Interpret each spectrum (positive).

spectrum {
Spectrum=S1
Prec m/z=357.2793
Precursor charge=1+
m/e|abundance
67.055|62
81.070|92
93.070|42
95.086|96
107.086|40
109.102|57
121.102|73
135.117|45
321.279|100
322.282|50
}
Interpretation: The ion is C24H37O2+. It comes off at 6.2 min.
Annotated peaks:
67.055: C5H7+
81.070: C6H9+
93.070: C7H9+
95.086: C7H11+
107.086: C8H11+
109.102: C8H13+
121.102: C9H13+
135.117: C10H15+

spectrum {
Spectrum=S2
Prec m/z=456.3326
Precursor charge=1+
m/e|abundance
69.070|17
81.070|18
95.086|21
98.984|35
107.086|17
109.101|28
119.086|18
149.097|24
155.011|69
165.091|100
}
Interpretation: Tentative composition C25H46NO6+. This spectrum alone may not be enough to confirm it. It comes off at 5.3 min.
Annotated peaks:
69.070: C5H9+
81.070: C6H9+
95.086: C7H11+
107.086: C8H11+
109.101: C8H13+
119.086: C9H11+
149.097: C10H13O+
165.091: C10H13O2+

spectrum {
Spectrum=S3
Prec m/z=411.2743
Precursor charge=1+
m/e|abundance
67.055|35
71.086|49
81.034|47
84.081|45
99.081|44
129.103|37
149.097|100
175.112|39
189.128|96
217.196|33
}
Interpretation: Fragments with one fitting formula: 149.097 C10H13O+, 129.103 C6H13N2O+, 99.081 C6H11O+, 84.081 C5H10N+, 81.034 C5H5O+, 71.086 C5H11+, 67.055 C5H7+. Often a marker: 84.081 (lysine or pipecolate immonium); isomers are possible. No formula scored well. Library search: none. It comes off at 5.3 min.

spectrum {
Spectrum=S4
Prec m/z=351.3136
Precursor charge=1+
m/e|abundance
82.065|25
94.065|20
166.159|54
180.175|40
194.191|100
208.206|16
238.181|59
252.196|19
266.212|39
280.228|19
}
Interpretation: Fragments with one fitting formula: 166.159 C11H20N+, 94.065 C6H8N+, 82.065 C5H8N+. No formula scored well. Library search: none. It comes off at 7.7 min.

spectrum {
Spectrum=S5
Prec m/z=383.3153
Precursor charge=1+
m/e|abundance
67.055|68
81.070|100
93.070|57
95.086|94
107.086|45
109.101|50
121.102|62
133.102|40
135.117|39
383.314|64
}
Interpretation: Fragments with one fitting formula: 135.117 C10H15+, 133.102 C10H13+, 121.102 C9H13+, 109.101 C8H13+, 107.086 C8H11+, 95.086 C7H11+, 93.070 C7H9+, 81.070 C6H9+, 67.055 C5H7+. No formula scored well. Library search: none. It comes off at 6.6 min.

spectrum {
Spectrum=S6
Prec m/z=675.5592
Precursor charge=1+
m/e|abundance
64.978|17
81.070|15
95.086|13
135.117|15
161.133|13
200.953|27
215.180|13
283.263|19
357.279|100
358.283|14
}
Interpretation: Tentative composition C42H75O6+. Another ion of the same compound would help confirm this. It comes off at 8.0 min.
Annotated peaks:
81.070: C6H9+
95.086: C7H11+
135.117: C10H15+
161.133: C12H17+
215.180: C16H23+
283.263: C18H35O2+
357.279: C24H37O2+

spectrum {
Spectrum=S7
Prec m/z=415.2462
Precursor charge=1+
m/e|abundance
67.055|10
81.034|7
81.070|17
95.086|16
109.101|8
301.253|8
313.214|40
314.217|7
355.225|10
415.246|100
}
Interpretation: Ion C23H36NaO5+, likely [M+Na]+ of C23H36O5; structure open. It comes off at 5.4 min.
Annotated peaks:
67.055: C5H7+
81.034: C5H5O+
81.070: C6H9+
95.086: C7H11+
109.101: C8H13+
301.253: C21H33O+ (C2H3NaO4 lost)
313.214: C19H30NaO2+ (C4H6O3 lost)
355.225: C21H32NaO3+ (C2H4O2 lost)
415.246: precursor

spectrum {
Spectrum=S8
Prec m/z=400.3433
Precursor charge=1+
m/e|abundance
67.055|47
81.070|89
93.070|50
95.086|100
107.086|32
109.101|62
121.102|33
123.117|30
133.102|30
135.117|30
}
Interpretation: Ion C23H46NO4+, likely [M+NH4]+ of C23H42O4; structure open. It comes off at 5.0 min.
Annotated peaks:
67.055: C5H7+
81.070: C6H9+
93.070: C7H9+
95.086: C7H11+
107.086: C8H11+
109.101: C8H13+
121.102: C9H13+
123.117: C9H15+
133.102: C10H13+
135.117: C10H15+

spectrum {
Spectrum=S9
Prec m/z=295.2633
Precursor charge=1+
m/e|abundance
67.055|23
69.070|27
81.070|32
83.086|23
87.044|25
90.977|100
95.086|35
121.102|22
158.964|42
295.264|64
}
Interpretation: The ion is C19H35O2+. Class: Fatty Acyls. It comes off at 6.1 min.
Annotated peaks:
67.055: C5H7+
69.070: C5H9+
81.070: C6H9+
83.086: C6H11+
87.044: C4H7O2+
95.086: C7H11+
121.102: C9H13+ (C10H22O2 lost)
295.264: precursor

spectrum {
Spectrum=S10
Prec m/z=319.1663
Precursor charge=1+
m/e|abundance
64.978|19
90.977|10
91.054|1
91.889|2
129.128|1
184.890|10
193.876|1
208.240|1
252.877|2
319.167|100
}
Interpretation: Fragments with one fitting formula: 129.128 C8H17O+, 91.054 C7H7+. No formula scored well. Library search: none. It comes off at 8.3 min.

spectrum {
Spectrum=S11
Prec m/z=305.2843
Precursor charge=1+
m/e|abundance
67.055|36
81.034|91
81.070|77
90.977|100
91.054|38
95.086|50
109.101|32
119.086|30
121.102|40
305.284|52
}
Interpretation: The ion is C21H37O+. It comes off at 6.6 min.
Annotated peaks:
67.055: C5H7+
81.034: C5H5O+
81.070: C6H9+
91.054: C7H7+
95.086: C7H11+
109.101: C8H13+ (C13H24O lost)
119.086: C9H11+ (C12H26O lost)
121.102: C9H13+ (C12H24O lost)
305.284: precursor

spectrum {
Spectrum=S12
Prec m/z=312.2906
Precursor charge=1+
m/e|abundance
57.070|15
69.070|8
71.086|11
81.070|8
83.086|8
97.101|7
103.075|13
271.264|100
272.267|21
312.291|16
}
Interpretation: Tentative composition C19H38NO2+. It comes off at 7.6 min.
Annotated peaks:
57.070: C4H9+
69.070: C5H9+
71.086: C5H11+
81.070: C6H9+
83.086: C6H11+
97.101: C7H13+
103.075: C5H11O2+
271.264: C17H35O2+ (C2H3N lost)
312.291: precursor

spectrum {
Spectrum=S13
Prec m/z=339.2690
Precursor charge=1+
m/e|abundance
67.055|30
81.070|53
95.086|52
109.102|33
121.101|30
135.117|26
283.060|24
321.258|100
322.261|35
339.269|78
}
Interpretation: Tentative composition C24H35O+. It comes off at 4.9 min.
Annotated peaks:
67.055: C5H7+
81.070: C6H9+
95.086: C7H11+
109.102: C8H13+
121.101: C9H13+
135.117: C10H15+
321.258: C24H33+ (H2O lost)
339.269: precursor

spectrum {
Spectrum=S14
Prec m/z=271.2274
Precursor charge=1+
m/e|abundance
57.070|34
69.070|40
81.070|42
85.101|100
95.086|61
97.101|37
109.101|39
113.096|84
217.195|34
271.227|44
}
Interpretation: Ion C16H31O3+, likely [M+H]+ of C16H30O3; structure open. It comes off at 5.5 min.
Annotated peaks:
57.070: C4H9+
69.070: C5H9+
81.070: C6H9+ (C10H22O3 lost)
85.101: C6H13+ (C10H18O3 lost)
95.086: C7H11+ (C9H20O3 lost)
97.101: C7H13+ (C9H18O3 lost)
109.101: C8H13+ (C8H18O3 lost)
113.096: C7H13O+ (C9H18O2 lost)
217.195: C16H25+ (3 H2O lost)
271.227: precursor

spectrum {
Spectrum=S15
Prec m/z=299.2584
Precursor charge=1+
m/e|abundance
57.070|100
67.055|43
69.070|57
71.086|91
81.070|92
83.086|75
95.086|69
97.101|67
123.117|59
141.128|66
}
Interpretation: Ion C18H35O3+, likely [M+H]+ of C18H34O3; structure open. Class: Fatty Acyls. It comes off at 6.8 min.
Annotated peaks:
57.070: C4H9+
67.055: C5H7+
69.070: C5H9+
71.086: C5H11+
81.070: C6H9+
83.086: C6H11+
95.086: C7H11+
97.101: C7H13+
123.117: C9H15+ (C9H20O3 lost)
141.128: C9H17O+ (C9H18O2 lost)
Chance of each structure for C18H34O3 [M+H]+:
9-Oxooctadecanoic acid, CCCCCCCCCC(=O)CCCCCCCC(=O)O: 30%
10-Oxooctadecanoic acid, CCCCCCCCC(=O)CCCCCCCCC(=O)O: 5%
FA 18:1+1O, CCCCCCCCC1OC1CCCCCCCC(=O)O: 4%
none of these: 61%

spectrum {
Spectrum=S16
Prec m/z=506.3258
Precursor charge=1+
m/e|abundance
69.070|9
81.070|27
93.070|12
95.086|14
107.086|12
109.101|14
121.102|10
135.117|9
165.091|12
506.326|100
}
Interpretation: Fragments with one fitting formula: 135.117 C10H15+, 121.102 C9H13+, 109.101 C8H13+, 107.086 C8H11+, 95.086 C7H11+, 93.070 C7H9+, 81.070 C6H9+, 69.070 C5H9+. Tentative formulas, best first: C25H49NO7P+ (92% of fragment height); C32H44NO4+ (92% of fragment height). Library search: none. It comes off at 5.2 min.

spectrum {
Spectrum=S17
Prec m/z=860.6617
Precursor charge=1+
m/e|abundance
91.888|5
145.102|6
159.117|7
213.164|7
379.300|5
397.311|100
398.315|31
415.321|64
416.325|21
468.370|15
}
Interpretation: Fragments with one fitting formula: 159.117 C12H15+, 145.102 C11H13+. No formula scored well. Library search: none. It comes off at 5.0 min.

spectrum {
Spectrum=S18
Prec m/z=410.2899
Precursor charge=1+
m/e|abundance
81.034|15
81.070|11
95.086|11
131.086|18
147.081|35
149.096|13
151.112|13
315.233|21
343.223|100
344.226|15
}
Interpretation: Fragments with one fitting formula: 151.112 C10H15O+, 149.096 C10H13O+, 131.086 C10H11+, 95.086 C7H11+, 81.070 C6H9+, 81.034 C5H5O+. No formula scored well. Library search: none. It comes off at 5.5 min.

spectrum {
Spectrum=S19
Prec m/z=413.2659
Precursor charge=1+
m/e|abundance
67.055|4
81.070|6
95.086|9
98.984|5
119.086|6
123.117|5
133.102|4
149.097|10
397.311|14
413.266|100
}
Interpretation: Tentative composition C24H38NaO4+. This scan alone may not settle the call. It comes off at 5.0 min.
Annotated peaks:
67.055: C5H7+
81.070: C6H9+
95.086: C7H11+
119.086: C9H11+
123.117: C9H15+
133.102: C10H13+
149.097: C10H13O+
413.266: precursor
Chance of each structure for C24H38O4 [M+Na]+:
Apocholic acid, CC(CCC(=O)O)C1CCC2=C3CCC4CC(O)CCC4(C)C3CC(O)C21C: 24%
none of these: 76%

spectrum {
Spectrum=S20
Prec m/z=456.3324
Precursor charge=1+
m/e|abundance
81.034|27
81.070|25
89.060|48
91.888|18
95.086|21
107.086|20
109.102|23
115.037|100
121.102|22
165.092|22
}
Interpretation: Tentative composition C25H46NO6+. It comes off at 6.4 min.
Annotated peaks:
81.034: C5H5O+
81.070: C6H9+
95.086: C7H11+
107.086: C8H11+
109.102: C8H13+
121.102: C9H13+
165.092: C10H13O2+

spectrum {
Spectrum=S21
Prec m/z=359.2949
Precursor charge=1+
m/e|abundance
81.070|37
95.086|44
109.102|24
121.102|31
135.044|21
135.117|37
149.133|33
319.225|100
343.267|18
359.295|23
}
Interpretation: The ion is C24H39O2+. Class: Steroids and steroid derivatives. It comes off at 5.8 min.
Annotated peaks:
81.070: C6H9+
95.086: C7H11+
109.102: C8H13+
121.102: C9H13+
135.044: C8H7O2+
135.117: C10H15+
149.133: C11H17+
359.295: precursor
Chance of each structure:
Lithocholic acid, CC(CCC(=O)O)C1CCC2C3CCC4CC(O)CCC4(C)C3CCC12C as [M+H-H2O]+: 11%
CC(CCC(=O)O)C1CCC2C3CCC4CCCC(O)C4(C)C3CCC12C as [M+H-H2O]+: 10%
CC(CCC(=O)O)C1CCC2C3CCC4(O)CCCCC4(C)C3CCC12C as [M+H-H2O]+: 7%
CC(CCC(=O)O)C1CCC2C3CCC4CC(O)CCC4C3CCCC12C as [M+H-H2O]+: 7%
5beta-Chol-2-en-24-oic Acid, CC(CCC(=O)O)C1CCC2C3CCC4CC=CCC4(C)C3CCC12C as [M+H]+: 7%
none of these: 58%

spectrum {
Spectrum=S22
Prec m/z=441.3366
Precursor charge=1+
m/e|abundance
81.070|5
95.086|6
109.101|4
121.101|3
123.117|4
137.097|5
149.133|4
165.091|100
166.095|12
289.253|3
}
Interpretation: Tentative composition C29H45O3+. Class: Prenol lipids. This scan alone may not settle the call. It comes off at 5.9 min.
Annotated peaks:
81.070: C6H9+
95.086: C7H11+
109.101: C8H13+
137.097: C9H13O+
165.091: C10H13O2+
Chance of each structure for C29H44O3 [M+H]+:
13'-hydroxy-alpha-tocotrienol, CC(=CCCC(C)=CCCC(C)=CCCC1(C)CCc2c(C)c(O)c(C)c(C)c2O1)CO: 8%
CC(C)=CCC(=O)C(C)CCCC(C)=CCCC1(C)CCc2c(C)c(O)c(C)c(C)c2O1 (in silico): 3%
CC(=CCCC(C)=CCCC(C)CCc1c(C)c(O)c(C)c(C)c1O)CCC=C1COC1: 3%
none of these: 86%

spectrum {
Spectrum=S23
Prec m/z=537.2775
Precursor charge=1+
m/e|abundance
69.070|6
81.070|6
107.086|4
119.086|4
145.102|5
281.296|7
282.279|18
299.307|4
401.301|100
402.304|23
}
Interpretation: Fragments with one fitting formula: 81.070 C6H9+, 69.070 C5H9+. No formula scored well. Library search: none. It comes off at 7.7 min.

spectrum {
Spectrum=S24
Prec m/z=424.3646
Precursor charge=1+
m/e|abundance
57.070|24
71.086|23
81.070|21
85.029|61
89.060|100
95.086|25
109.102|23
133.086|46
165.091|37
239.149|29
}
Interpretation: [M+NH4]+ of C22H46O6; a weak lead is Laureth-5, CCCCCCCCCCCCOCCOCCOCCOCCOCCO or something close to it. This scan alone may not settle the call. It comes off at 6.0 min.
Annotated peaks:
57.070: C4H9+
71.086: C5H11+
81.070: C6H9+
85.029: C4H5O2+
95.086: C7H11+
109.102: C8H13+
165.091: C10H13O2+
239.149: C10H23O6+ (C12H27N lost)
Chance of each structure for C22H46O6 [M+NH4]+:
Laureth-5, CCCCCCCCCCCCOCCOCCOCCOCCOCCO: 35%
CCCCCCCCCCC(C)OCCOCCOCCOCCOCCO: 12%
CCCCCCCCCC(CC)OCCOCCOCCOCCOCCO: 7%
CCCCCCCC(CCCC)OCCOCCOCCOCCOCCO: 3%
none of these: 43%

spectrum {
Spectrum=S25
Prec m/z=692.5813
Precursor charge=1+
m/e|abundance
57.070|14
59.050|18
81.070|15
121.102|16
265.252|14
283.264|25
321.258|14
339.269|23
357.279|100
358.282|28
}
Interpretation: Ion C42H78NO6+, likely [M+NH4]+ of C42H74O6; structure open. It comes off at 8.0 min.
Annotated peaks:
57.070: C4H9+
59.050: C3H7O+
81.070: C6H9+
121.102: C9H13+
283.264: C18H35O2+
321.258: C24H33+
339.269: C24H35O+
357.279: C24H37O2+
Chance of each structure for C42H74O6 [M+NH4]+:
CCCCCCC(O)CCCCCCCCCCC(=O)OC1CCC2(C)C(C1)CC(O)C1C2CCC2(C)C(C(C)CCC(=O)O)CCC12 (in silico): 5%
CCCCCCC(O)CCCCCCCCCCC(=O)OC1CCC2(C)C(CCC3C2CC(O)C2(C)C(C(C)CCC(=O)O)CCC32)C1 (in silico): 5%
none of these: 90%

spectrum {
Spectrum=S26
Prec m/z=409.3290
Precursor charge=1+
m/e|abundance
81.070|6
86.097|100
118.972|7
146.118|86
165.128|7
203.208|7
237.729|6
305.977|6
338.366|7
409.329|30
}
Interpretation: Fragments with one fitting formula: 165.128 C11H17O+, 146.118 C7H16NO2+, 86.097 C5H12N+, 81.070 C6H9+. Often a marker: 86.097 (leucine or isoleucine immonium); isomers are possible. No formula scored well. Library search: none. It comes off at 7.4 min.

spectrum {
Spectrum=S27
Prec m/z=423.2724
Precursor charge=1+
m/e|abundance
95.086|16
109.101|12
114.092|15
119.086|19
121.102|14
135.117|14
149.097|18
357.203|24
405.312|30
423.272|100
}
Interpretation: Fragments with one fitting formula: 149.097 C10H13O+, 135.117 C10H15+, 121.102 C9H13+, 119.086 C9H11+, 114.092 C6H12NO+, 109.101 C8H13+, 95.086 C7H11+. No formula scored well. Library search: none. It comes off at 4.8 min.

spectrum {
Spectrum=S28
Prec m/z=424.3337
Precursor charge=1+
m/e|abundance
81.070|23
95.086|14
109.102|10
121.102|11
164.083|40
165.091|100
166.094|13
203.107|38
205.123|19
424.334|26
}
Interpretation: Fragments with one fitting formula: 121.102 C9H13+, 109.102 C8H13+, 95.086 C7H11+, 81.070 C6H9+. No formula scored well. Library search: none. It comes off at 7.7 min.

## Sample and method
Source: Homo sapiens
Mass spectrometer: Q Exactive
Sample metadata: material: feces; treatment: omnivore diet; method: Q Exactive, C18 reverse phase, positive mode; extract: methanol-water (1:1); material form: lyophilized
Dataset: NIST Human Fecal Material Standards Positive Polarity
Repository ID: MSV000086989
